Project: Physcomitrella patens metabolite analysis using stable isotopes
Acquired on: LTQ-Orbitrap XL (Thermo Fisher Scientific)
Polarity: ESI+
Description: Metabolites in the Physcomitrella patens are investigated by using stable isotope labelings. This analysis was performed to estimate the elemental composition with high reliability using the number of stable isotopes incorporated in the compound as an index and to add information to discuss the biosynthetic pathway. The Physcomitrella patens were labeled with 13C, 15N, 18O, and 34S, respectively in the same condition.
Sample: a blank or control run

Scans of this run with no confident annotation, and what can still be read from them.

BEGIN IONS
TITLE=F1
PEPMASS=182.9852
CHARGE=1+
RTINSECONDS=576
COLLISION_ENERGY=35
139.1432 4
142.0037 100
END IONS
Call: Likely inorganic or metal-containing ion. This scan alone may not settle the call. Estimated probability 0.78.

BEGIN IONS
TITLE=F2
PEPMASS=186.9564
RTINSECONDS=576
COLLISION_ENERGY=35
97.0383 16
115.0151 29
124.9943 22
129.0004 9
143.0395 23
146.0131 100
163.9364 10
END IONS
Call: Likely inorganic or metal-containing ion. This scan alone may not settle the call. Estimated probability 0.78.

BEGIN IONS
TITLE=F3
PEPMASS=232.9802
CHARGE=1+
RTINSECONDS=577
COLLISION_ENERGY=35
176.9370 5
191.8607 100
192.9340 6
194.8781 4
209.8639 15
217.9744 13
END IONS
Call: Likely inorganic or metal-containing ion. This scan alone may not settle the call. Estimated probability 0.78.

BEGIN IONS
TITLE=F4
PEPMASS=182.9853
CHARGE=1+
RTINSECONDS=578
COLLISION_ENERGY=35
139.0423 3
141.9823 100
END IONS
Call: Likely inorganic or metal-containing ion. This scan alone may not settle the call. Estimated probability 0.78.

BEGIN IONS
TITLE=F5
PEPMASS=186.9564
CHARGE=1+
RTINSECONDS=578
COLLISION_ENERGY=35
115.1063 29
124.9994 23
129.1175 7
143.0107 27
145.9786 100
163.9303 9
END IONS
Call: Likely inorganic or metal-containing ion. This scan alone may not settle the call. Estimated probability 0.78.

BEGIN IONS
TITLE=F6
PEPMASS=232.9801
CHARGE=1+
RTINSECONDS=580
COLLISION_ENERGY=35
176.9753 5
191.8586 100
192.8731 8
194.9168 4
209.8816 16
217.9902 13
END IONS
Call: Likely inorganic or metal-containing ion. This scan alone may not settle the call. Estimated probability 0.78.

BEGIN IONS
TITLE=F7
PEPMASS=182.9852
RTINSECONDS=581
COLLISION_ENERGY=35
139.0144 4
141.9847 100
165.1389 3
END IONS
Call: Likely inorganic or metal-containing ion. Estimated probability 0.65.

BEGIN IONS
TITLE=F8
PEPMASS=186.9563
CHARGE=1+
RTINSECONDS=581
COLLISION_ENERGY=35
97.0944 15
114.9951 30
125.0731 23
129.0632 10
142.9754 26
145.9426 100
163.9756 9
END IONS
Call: Likely inorganic or metal-containing ion. This scan alone may not settle the call. Estimated probability 0.78.

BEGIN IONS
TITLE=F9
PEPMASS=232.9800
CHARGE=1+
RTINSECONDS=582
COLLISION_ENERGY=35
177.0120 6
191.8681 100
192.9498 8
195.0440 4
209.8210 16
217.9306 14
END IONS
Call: Likely inorganic or metal-containing ion. Estimated probability 0.80.

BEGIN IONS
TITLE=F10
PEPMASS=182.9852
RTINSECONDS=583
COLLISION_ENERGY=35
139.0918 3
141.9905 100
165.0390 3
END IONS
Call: Likely inorganic or metal-containing ion. This scan alone may not settle the call. Estimated probability 0.78.

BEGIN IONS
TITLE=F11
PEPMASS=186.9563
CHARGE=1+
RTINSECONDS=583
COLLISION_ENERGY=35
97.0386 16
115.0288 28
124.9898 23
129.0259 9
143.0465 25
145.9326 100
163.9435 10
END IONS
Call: Likely inorganic or metal-containing ion. This scan alone may not settle the call. Estimated probability 0.78.

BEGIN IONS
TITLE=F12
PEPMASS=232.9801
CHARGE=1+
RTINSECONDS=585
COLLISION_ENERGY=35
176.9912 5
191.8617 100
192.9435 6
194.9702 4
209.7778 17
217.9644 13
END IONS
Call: Likely inorganic or metal-containing ion. This scan alone may not settle the call. Estimated probability 0.78.

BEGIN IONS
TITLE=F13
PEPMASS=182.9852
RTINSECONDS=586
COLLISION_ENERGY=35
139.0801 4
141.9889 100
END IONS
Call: Likely inorganic or metal-containing ion. This scan alone may not settle the call. Estimated probability 0.78.

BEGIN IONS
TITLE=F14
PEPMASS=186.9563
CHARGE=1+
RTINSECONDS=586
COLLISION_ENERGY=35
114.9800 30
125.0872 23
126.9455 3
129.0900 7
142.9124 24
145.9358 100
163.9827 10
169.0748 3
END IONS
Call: Likely inorganic or metal-containing ion. This scan alone may not settle the call. Estimated probability 0.78.

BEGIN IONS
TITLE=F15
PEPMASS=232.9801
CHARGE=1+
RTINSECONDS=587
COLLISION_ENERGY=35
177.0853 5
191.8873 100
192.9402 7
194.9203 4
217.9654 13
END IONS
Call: Likely inorganic or metal-containing ion. Estimated probability 0.65.

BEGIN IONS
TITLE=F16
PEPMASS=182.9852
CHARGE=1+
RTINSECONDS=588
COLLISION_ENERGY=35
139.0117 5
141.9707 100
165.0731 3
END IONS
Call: Likely inorganic or metal-containing ion. This scan alone may not settle the call. Estimated probability 0.78.

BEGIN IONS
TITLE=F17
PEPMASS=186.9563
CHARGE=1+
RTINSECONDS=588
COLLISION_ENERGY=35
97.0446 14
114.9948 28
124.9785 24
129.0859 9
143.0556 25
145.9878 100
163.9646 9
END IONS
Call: Likely inorganic or metal-containing ion. This scan alone may not settle the call. Estimated probability 0.78.

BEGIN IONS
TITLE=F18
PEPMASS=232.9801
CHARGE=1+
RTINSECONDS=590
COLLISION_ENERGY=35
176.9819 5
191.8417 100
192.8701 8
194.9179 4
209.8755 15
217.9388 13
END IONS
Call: Likely inorganic or metal-containing ion. This scan alone may not settle the call. Estimated probability 0.78.

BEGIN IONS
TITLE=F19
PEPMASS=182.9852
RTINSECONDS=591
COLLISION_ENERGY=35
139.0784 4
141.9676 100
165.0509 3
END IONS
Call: Likely inorganic or metal-containing ion. This scan alone may not settle the call. Estimated probability 0.78.
